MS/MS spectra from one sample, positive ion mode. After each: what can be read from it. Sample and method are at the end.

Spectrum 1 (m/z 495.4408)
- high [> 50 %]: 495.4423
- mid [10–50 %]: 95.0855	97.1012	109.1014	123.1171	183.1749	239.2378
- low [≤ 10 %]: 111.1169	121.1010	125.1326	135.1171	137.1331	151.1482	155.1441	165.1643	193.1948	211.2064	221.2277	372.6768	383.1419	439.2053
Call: Tentative composition C31H59O4+. Eluted at 26.1 min.
Peak formulas, by exact mass: 95.0855: C7H11+; 97.1012: C7H13+; 109.1014: C8H13+; 111.1169: C8H15+; 121.1010: C9H13+; 123.1171: C9H15+; 137.1331: C10H17+; 165.1643: C12H21+; 183.1749: C12H23O+; 211.2064: C14H27O+; 239.2378: C16H31O+; 495.4423: C31H59O4+ precursor

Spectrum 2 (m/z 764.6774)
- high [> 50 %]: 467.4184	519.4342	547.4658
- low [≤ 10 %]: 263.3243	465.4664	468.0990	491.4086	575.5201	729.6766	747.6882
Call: Composition C47H90NO6+; not identified further. Some main peaks are unassigned, so the spectrum may be mixed. Eluted at 26.1 min.

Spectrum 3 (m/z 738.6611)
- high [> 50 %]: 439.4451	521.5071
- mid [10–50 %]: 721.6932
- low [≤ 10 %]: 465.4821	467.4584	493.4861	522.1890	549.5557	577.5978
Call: Composition C45H88NO6+; not identified further. This scan alone may not settle the call. Some main peaks are unassigned, so the spectrum may be mixed. Eluted at 26.1 min.

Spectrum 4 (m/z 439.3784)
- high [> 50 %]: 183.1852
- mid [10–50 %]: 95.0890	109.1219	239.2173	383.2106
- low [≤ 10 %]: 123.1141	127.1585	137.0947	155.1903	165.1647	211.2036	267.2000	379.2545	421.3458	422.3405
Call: Tentative composition C27H51O4+. This scan alone may not settle the call. Eluted at 26.1 min.

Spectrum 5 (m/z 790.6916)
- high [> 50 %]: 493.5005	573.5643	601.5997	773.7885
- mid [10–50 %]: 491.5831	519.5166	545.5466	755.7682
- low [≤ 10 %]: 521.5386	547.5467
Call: Tentative composition C49H92NO6+. Eluted at 26.1 min.

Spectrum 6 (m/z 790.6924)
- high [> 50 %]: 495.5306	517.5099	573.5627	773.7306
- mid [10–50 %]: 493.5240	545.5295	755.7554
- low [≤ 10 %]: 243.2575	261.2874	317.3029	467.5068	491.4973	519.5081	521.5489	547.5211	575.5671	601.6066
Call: Composition C49H92NO6+; not identified further. This scan alone may not settle the call. Eluted at 26.2 min.

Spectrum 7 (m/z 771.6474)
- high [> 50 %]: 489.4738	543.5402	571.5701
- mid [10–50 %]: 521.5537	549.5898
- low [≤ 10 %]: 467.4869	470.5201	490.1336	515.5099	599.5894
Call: Composition C47H88NaO6+; not identified further. This scan alone may not settle the call. Eluted at 26.6 min.

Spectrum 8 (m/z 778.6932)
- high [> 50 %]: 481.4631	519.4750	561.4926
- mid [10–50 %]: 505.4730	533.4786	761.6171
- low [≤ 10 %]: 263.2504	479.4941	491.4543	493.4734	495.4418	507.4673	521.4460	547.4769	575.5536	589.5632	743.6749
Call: Ion C48H92NO6+, likely [M+NH4]+ of C48H88O6; structure open. Eluted at 26.4 min.

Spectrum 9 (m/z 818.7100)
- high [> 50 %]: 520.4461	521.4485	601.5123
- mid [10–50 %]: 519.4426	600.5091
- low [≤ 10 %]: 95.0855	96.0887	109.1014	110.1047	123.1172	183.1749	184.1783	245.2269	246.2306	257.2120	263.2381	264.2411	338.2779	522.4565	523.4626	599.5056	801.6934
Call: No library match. No confident formula. Small ions: 109.1014 C8H13+, 95.0855 C7H11+. Eluted at 26.2 min.

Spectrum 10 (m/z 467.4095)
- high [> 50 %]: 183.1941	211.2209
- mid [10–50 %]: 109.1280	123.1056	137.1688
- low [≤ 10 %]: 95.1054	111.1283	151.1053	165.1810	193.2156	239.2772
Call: Tentative composition C29H55O4+. This scan alone may not settle the call. Eluted at 26.6 min.

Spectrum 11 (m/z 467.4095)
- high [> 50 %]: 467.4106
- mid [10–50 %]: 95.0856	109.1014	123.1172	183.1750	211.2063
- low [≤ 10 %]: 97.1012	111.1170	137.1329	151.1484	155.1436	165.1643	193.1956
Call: Tentative composition C29H55O4+. Class: Glycerolipids. Possibly formed in the source. Confidence 0.66. Eluted at 26.1 min.
Peak formulas, by exact mass: 95.0856: C7H11+; 97.1012: C7H13+; 109.1014: C8H13+; 111.1170: C8H15+; 123.1172: C9H15+; 137.1329: C10H17+; 155.1436: C10H19O+; 165.1643: C12H21+; 183.1750: C12H23O+; 193.1956: C14H25+; 211.2063: C14H27O+; 467.4106: C29H55O4+ precursor

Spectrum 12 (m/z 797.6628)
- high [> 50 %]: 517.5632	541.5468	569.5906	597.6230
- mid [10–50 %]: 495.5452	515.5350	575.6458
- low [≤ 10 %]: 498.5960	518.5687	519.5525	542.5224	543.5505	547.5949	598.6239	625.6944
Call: Composition C49H90NaO6+; not identified further. This scan alone may not settle the call. Eluted at 26.7 min.

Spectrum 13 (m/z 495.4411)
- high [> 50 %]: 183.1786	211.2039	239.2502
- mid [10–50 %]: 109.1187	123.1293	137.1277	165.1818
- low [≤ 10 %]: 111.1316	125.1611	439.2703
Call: Composition C31H59O4+; not identified further. This scan alone may not settle the call. Eluted at 26.5 min.

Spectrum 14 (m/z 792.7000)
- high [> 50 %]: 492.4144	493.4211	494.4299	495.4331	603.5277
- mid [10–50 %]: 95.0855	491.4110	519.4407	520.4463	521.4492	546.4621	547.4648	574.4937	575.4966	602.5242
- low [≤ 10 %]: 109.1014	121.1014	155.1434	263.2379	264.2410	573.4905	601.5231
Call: Tentative composition C49H92NO6+. The selected precursor is its M+2 isotope peak. Eluted at 26.1 min.

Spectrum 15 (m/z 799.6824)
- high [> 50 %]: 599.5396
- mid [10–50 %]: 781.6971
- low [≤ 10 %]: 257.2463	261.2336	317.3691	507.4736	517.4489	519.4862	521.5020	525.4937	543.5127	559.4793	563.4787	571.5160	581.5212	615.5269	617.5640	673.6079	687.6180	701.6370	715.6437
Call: Ion C51H91O6+, likely [M+H]+ of C51H90O6; structure open. This scan alone may not settle the call. Confidence 0.85. Eluted at 26.3 min.
Peak formulas, by exact mass: 517.4489: C30H61O6+; 543.5127: C37H67O2+; 599.5396: C40H71O3+

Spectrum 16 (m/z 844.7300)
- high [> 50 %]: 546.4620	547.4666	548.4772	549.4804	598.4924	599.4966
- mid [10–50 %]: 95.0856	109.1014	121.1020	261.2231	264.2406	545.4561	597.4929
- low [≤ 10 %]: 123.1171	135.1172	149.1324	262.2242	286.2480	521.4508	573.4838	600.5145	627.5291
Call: Tentative composition C53H96NO6+. The selected precursor is its M+2 isotope peak. Eluted at 26.3 min.

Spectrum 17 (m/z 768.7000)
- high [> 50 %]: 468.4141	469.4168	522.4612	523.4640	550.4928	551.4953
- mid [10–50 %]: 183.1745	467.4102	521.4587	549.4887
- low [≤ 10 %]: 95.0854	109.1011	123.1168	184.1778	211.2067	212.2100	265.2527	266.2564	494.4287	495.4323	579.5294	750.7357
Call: Tentative composition C47H92NO6+. The selected precursor is its M+2 isotope peak. Eluted at 26.6 min.

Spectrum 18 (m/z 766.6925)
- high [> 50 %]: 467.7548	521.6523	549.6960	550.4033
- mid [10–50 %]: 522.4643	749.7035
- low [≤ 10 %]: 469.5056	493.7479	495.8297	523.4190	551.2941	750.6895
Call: Composition C47H92NO6+; not identified further. This scan alone may not settle the call. Eluted at 26.5 min.

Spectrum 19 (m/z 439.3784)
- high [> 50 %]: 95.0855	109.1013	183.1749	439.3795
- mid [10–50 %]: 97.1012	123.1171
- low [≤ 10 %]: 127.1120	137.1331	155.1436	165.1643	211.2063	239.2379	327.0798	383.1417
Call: Tentative composition C27H51O4+. Confidence 0.80. Eluted at 26.1 min.
Peak formulas, by exact mass: 95.0855: C7H11+; 97.1012: C7H13+; 109.1013: C8H13+; 123.1171: C9H15+; 127.1120: C8H15O+; 155.1436: C10H19O+; 165.1643: C12H21+; 183.1749: C12H23O+; 439.3795: C27H51O4+ precursor

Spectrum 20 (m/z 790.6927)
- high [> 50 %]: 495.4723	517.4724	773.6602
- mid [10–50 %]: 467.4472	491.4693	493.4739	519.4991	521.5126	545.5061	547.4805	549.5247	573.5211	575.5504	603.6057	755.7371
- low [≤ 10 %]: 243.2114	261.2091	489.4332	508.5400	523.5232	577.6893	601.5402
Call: Tentative composition C49H92NO6+. Eluted at 26.4 min.

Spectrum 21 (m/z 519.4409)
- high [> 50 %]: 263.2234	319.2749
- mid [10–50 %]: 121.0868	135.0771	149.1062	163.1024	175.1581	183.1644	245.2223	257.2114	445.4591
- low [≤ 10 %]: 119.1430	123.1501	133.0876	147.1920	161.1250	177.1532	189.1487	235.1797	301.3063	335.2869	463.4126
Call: Tentative composition C33H59O4+. This scan alone may not settle the call. Eluted at 26.2 min.

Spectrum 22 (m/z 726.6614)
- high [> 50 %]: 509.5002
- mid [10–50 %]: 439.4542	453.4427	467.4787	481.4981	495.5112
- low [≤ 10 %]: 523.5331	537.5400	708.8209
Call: Composition C44H88NO6+; not identified further. This scan alone may not settle the call. Eluted at 26.2 min.

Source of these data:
Species: Homo sapiens
MS platform: LTQ Velos ETD
Preparation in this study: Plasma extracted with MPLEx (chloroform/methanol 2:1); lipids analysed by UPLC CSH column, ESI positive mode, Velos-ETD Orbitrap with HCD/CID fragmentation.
Method: LC-MS/MS lipidomics, positive mode
Material: blood plasma
Data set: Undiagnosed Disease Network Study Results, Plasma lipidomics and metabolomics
